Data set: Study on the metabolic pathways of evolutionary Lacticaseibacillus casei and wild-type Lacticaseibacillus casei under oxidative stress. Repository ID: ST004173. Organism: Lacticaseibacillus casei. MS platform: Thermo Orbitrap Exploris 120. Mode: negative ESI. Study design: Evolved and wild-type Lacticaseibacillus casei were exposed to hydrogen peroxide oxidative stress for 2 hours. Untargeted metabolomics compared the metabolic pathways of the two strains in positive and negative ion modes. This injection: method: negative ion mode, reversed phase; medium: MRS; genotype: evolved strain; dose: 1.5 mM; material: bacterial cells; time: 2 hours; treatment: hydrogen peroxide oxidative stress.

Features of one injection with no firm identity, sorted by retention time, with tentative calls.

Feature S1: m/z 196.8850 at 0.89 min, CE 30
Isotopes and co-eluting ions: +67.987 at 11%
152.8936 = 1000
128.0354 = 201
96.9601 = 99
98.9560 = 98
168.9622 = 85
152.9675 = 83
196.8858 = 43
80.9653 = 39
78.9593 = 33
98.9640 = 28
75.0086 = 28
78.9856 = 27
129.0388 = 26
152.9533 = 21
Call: Reads as inorganic or metal-containing ion.

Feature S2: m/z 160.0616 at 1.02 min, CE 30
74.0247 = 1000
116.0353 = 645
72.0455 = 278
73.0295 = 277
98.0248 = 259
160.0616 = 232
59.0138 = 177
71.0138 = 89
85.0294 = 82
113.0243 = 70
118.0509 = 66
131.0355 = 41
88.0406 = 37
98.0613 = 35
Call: Likely N-acetyl-threonine, CC(=O)NC(C(=O)O)C(C)O (C6H11NO4, [M-H]-).
Annotated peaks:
- m/z 160.0616 precursor
- m/z 131.0355 C5H7O4- loss of CH3N
- m/z 118.0509 C4H8NO3- loss of C2H2O
- m/z 116.0353 C4H6NO3- loss of C2H4O
- m/z 113.0243 C5H5O3- loss of CH5NO
- m/z 98.0248 C4H4NO2- loss of C2H6O2
- m/z 85.0294 C4H5O2- loss of C2H5NO2
- m/z 74.0247 C2H4NO2- glycinate
- m/z 73.0295 C3H5O2- loss of C3H5NO2
- m/z 72.0455 C3H6NO- loss of C3H4O3
- m/z 71.0138 C3H3O2- loss of C3H7NO2
- m/z 59.0138 C2H3O2- acetate or sugar cross-ring ion
Candidates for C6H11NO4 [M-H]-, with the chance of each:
- N-acetyl-threonine, CC(=O)NC(C(=O)O)C(C)O (73%)
- something else (27%)

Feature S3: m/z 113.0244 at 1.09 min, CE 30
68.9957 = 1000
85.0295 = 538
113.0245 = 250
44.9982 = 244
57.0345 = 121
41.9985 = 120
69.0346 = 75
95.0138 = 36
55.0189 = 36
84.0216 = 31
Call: The ion is C5H5O3-. The spectrum may be mixed.

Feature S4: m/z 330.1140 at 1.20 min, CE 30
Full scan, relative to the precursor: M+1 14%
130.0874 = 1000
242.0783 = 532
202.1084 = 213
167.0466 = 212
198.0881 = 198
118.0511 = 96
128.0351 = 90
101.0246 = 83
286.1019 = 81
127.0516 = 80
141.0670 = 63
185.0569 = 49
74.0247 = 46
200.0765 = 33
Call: Small ions: 141.0670 C6H9N2O2-, 130.0874 C6H12NO2-, 128.0351 C5H6NO3-, 127.0516 C5H7N2O2-, 118.0511 C4H8NO3-, 101.0246 C4H5O3-.

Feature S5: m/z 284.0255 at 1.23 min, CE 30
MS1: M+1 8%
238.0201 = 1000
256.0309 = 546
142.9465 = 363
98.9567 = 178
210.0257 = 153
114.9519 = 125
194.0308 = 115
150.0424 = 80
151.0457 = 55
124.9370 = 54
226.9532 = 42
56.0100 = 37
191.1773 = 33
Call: Neutral losses: CO to 256.0309, CH2O2 to 238.0201, C2H2O3 to 210.0257.

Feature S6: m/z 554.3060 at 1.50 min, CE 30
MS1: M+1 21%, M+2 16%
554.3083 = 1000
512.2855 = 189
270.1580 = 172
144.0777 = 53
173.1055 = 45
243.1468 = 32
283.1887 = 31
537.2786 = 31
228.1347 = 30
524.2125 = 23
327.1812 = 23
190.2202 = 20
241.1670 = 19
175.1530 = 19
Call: Likely formula C23H41N9O7 ([M-H]-, ion C23H40N9O7-). Class: Polypeptides.
Annotated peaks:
- m/z 554.3083 precursor
- m/z 537.2786 C23H37N8O7- loss of NH3
- m/z 283.1887 C12H23N6O2-
- m/z 270.1580 C11H20N5O3-
- m/z 243.1468 C10H19N4O3-
- m/z 241.1670 C11H21N4O2-
- m/z 228.1347 C10H18N3O3-
- m/z 144.0777 C5H10N3O2-

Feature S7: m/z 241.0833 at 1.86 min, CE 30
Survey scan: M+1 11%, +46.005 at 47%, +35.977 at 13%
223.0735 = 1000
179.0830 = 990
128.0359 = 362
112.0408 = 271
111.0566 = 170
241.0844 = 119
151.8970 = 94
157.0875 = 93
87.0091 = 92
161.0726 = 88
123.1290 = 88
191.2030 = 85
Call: The ion is C10H13N2O5-.
Annotated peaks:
- m/z 241.0844 precursor
- m/z 179.0830 C9H11N2O2- loss of CH2O3
- m/z 161.0726 C9H9N2O- loss of CH4O4
- m/z 157.0875 C8H13O3- loss of C2N2O2
- m/z 128.0359 C5H6NO3-
- m/z 112.0408 C5H6NO2-
- m/z 111.0566 C5H7N2O-
- m/z 87.0091 C3H3O3-

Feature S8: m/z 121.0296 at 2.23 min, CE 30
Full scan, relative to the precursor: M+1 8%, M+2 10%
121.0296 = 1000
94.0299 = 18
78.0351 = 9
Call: The ion is C7H5O2-. A better scan would help confirm this.

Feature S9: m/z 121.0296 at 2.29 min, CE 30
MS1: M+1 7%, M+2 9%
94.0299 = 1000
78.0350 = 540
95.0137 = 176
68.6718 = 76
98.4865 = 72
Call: The ion is C7H5O2-. Some main peaks are unassigned, so the spectrum may be mixed.

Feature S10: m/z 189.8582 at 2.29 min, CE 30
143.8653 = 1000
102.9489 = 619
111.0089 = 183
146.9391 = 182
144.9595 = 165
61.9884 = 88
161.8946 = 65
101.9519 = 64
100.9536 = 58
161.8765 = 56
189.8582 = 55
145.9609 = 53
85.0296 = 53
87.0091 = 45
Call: Reads as inorganic or metal-containing ion.

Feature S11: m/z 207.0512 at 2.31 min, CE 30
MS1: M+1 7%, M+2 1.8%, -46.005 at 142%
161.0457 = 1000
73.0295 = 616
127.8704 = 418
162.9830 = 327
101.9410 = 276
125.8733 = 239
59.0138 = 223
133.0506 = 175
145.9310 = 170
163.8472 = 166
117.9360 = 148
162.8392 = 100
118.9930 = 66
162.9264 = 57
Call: The ion is C7H11O7-. A better scan would help confirm this.
Annotated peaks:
- m/z 161.0457 C6H9O5- loss of CH2O2
- m/z 133.0506 C5H9O4- loss of C2H2O3
- m/z 73.0295 C3H5O2-
- m/z 59.0138 C2H3O2-

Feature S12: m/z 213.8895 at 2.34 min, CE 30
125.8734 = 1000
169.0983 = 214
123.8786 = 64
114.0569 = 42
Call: Reads as inorganic or metal-containing ion.

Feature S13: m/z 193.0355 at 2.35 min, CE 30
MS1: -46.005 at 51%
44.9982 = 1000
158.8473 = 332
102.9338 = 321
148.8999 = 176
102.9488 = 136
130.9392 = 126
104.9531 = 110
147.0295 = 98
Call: Ion formula probably C6H9O7-. Some main peaks are unassigned, so the spectrum may be mixed.

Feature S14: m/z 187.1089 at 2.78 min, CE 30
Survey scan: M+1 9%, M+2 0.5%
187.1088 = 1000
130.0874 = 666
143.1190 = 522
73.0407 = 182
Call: Tentatively Gly-Leu, CC(C)CC(NC(=O)CN)C(=O)O or a related isomer (C8H16N2O3, [M-H]-). Class: Carboxylic acids and derivatives.
Annotated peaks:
- m/z 187.1088 precursor
- m/z 143.1190 C7H15N2O- loss of CO2
- m/z 130.0874 C6H12NO2- loss of C2H3NO
- m/z 73.0407 C2H5N2O-
Candidates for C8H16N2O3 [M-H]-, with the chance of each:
- Gly-Leu, CC(C)CC(NC(=O)CN)C(=O)O (60%)
- Gly-Ile, CCC(C)C(NC(=O)CN)C(=O)O (9%)
- something else (31%)

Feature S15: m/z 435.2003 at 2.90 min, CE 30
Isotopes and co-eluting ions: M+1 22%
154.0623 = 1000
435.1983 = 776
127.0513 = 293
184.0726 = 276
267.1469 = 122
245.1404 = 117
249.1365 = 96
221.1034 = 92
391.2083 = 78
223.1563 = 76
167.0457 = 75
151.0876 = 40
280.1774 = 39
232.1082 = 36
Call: Small ions: 154.0623 C6H8N3O2-, 127.0513 C5H7N2O2-. Formula candidates: C19H27N6O6- (score 0.29, explains 82%).

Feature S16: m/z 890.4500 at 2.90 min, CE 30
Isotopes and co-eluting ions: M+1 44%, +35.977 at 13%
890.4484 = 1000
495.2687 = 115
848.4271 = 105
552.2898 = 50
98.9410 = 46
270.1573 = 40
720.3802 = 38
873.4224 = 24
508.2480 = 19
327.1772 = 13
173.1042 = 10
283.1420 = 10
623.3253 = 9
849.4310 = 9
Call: Neutral losses: NH3 to 873.4224. Small ions: 173.1042 C6H13N4O2-.

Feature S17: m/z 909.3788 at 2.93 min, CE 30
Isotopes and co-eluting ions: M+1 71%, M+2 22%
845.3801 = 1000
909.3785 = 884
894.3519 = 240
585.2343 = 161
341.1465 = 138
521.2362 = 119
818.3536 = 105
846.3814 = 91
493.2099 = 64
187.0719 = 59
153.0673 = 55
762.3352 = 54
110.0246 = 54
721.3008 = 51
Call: Small ions: 153.0673 C7H9N2O2-, 110.0246 C5H4NO2-.

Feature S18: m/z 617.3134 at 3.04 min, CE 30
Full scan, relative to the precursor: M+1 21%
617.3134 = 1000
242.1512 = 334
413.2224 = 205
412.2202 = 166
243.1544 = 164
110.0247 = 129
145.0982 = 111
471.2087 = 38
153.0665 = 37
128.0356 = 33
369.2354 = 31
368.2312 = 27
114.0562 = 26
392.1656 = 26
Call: Tentatively NCCCCC(NC(=O)C1CCCN1C(=O)CNC(=O)C1CC(O)CN1C(=O)C(Cc1ccccc1)NC(=O)CN)C(=O)O or a related isomer (C29H43N7O8, [M-H]-). Class: Carboxylic acids and derivatives. What was isolated is the M+1 isotope of that ion.

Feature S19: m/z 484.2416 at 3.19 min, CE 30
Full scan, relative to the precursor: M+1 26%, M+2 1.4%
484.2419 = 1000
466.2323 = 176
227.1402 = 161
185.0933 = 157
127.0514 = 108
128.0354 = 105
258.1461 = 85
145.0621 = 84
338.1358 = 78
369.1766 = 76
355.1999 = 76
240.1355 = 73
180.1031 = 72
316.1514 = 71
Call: Likely formula C21H35N5O8 ([M-H]-, ion C21H34N5O8-).
Annotated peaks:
- m/z 484.2419 precursor
- m/z 355.1999 C18H29NO6-•
- m/z 338.1358 C15H20N3O6-
- m/z 316.1514 C13H22N3O6-
- m/z 258.1461 C11H20N3O4-
- m/z 240.1355 C11H18N3O3-
- m/z 227.1402 C11H19N2O3-
- m/z 185.0933 C8H13N2O3-
- m/z 180.1031 C10H14NO2-
- m/z 145.0621 C5H9N2O3-
- m/z 128.0354 C5H6NO3-
- m/z 127.0514 C5H7N2O2-

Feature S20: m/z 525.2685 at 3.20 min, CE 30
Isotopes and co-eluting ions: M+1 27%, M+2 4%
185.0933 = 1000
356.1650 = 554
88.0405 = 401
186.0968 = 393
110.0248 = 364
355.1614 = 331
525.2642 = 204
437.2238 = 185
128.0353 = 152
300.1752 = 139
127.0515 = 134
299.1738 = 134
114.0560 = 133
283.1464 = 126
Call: Likely formula C23H38N6O8 ([M-H]-, ion C23H37N6O8-). A better scan would help confirm this.
Annotated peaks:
- m/z 525.2642 precursor
- m/z 355.1614 C15H23N4O6-
- m/z 299.1738 C15H25NO5-•
- m/z 185.0933 C8H13N2O3-
- m/z 128.0353 C5H6NO3-
- m/z 127.0515 C5H7N2O2-
- m/z 114.0560 C5H8NO2-
- m/z 110.0248 C5H4NO2-
- m/z 88.0405 C3H6NO2-

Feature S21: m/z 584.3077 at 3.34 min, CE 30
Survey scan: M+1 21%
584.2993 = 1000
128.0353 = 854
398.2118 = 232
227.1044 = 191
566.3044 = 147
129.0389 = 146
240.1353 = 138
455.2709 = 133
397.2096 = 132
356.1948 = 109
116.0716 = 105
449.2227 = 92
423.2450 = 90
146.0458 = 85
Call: Small ions: 146.0458 C5H8NO4-, 128.0353 C5H6NO3-, 116.0716 C5H10NO2-.

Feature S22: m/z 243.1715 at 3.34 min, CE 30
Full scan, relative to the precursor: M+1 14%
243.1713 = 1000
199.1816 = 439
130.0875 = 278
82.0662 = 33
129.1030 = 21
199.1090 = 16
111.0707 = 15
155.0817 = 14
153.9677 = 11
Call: Likely formula C12H24N2O3 ([M-H]-, ion C12H23N2O3-). Class: Carboxylic acids and derivatives.
Annotated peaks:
- m/z 243.1713 precursor
- m/z 199.1816 C11H23N2O- loss of CO2
- m/z 130.0875 C6H12NO2-
- m/z 129.1030 C6H13N2O-
- m/z 82.0662 C5H8N-
Candidates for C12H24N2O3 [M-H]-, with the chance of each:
- Leucylleucine, CC(C)CC(N)C(=O)NC(CC(C)C)C(=O)O (30%)
- H-Leu-Ile-OH, CCC(C)C(NC(=O)C(N)CC(C)C)C(=O)O (13%)
- H-Ile-Leu-OH, CCC(C)C(N)C(=O)NC(CC(C)C)C(=O)O (5%)
- Isoleucylisoleucine, CCC(C)C(N)C(=O)NC(C(=O)O)C(C)CC (4%)
- something else (48%)

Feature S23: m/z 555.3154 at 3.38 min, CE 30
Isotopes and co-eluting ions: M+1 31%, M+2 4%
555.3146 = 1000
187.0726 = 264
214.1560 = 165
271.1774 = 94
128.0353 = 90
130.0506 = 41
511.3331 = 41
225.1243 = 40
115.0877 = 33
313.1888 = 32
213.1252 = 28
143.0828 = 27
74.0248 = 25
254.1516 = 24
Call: Small ions: 143.0828 C6H11N2O2-, 130.0506 C5H8NO3-, 128.0353 C5H6NO3-, 115.0877 C5H11N2O-, 74.0248 C2H4NO2-.

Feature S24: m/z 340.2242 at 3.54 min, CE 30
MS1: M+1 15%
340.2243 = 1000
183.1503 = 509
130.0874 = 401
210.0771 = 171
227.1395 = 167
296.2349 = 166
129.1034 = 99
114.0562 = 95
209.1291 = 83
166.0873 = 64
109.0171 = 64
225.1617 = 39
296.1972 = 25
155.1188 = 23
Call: Ion formula probably C17H30N3O4-. The call may need more than this one scan.
Annotated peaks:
- m/z 340.2243 precursor
- m/z 296.2349 C16H30N3O2- loss of CO2
- m/z 296.1972 C15H26N3O3- loss of C2H4O
- m/z 227.1395 C11H19N2O3-
- m/z 225.1617 C12H21N2O2-
- m/z 210.0771 C10H12NO4-
- m/z 209.1291 C11H17N2O2-
- m/z 183.1503 C10H19N2O-
- m/z 166.0873 C9H12NO2-
- m/z 155.1188 C8H15N2O-
- m/z 130.0874 C6H12NO2-
- m/z 129.1034 C6H13N2O-
- m/z 114.0562 C5H8NO2-
- m/z 109.0171 C5H3NO2-•
Candidates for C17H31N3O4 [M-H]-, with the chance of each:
- diprotin A, CCC(C)C(N)C(=O)N1CCCC1C(=O)NC(C(=O)O)C(C)CC (7%)
- Leu-Pro-Ile, CCC(C)C(NC(=O)C1CCCN1C(=O)C(N)CC(C)C)C(=O)O (4%)
- something else (89%)

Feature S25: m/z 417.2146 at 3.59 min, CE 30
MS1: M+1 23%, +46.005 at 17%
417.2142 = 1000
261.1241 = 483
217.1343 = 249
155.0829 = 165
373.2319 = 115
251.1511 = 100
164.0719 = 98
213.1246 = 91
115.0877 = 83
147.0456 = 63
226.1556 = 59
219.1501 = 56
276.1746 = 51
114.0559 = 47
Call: Ion formula probably C21H29N4O5-.
Annotated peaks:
- m/z 417.2142 precursor
- m/z 261.1241 C14H17N2O3-
- m/z 251.1511 C12H19N4O2-
- m/z 226.1556 C11H20N3O2-
- m/z 219.1501 C13H19N2O-
- m/z 217.1343 C13H17N2O-
- m/z 213.1246 C10H17N2O3-
- m/z 164.0719 C9H10NO2-
- m/z 155.0829 C7H11N2O2-
- m/z 147.0456 C9H7O2-
- m/z 115.0877 C5H11N2O-
- m/z 114.0559 C5H8NO2-
Candidates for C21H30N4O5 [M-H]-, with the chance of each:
- CCCC(NC(=O)CN)C(=O)N1CCCC1C(=O)NC(Cc1ccccc1)C(=O)O (in silico) (7%)
- CC(C)C(NC(=O)CN)C(=O)N1CCCC1C(=O)NC(Cc1ccccc1)C(=O)O (in silico) (5%)
- CC(C)C(N)C(=O)NCC(=O)N1CCCC1C(=O)NC(Cc1ccccc1)C(=O)O (in silico) (4%)
- something else (84%)

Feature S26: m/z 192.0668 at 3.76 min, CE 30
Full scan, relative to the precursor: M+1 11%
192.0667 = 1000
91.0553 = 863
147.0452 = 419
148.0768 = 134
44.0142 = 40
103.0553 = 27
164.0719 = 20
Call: Likely N-Formyl-phenylalanine, O=CNC(Cc1ccccc1)C(=O)O (C10H11NO3, [M-H]-).
Annotated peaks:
- m/z 192.0667 precursor
- m/z 148.0768 C9H10NO- loss of CO2
- m/z 147.0452 C9H7O2- loss of CH3NO
- m/z 91.0553 C7H7- (*Cc1ccccc1)
- m/z 44.0142 CH2NO-
Candidates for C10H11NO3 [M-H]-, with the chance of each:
- N-Formyl-phenylalanine, O=CNC(Cc1ccccc1)C(=O)O (78%)
- something else (22%)

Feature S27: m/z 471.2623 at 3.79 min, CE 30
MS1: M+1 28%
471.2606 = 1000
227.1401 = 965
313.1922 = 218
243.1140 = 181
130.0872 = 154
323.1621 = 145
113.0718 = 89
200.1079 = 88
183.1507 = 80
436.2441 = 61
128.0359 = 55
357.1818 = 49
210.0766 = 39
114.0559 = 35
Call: Small ions: 130.0872 C6H12NO2-, 113.0718 C5H9N2O-.

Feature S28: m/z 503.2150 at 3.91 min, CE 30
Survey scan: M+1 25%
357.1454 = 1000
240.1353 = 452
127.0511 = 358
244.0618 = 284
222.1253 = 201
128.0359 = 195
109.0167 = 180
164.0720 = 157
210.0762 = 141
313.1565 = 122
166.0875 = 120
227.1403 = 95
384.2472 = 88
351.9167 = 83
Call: Small ions: 166.0875 C9H12NO2-, 127.0511 C5H7N2O2-. Formula candidates: C24H31N4O8- (score 0.43, explains 79%).

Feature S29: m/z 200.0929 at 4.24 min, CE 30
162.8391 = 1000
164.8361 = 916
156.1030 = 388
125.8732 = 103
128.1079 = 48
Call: Ion formula probably C9H14NO4-. The spectrum may be mixed.
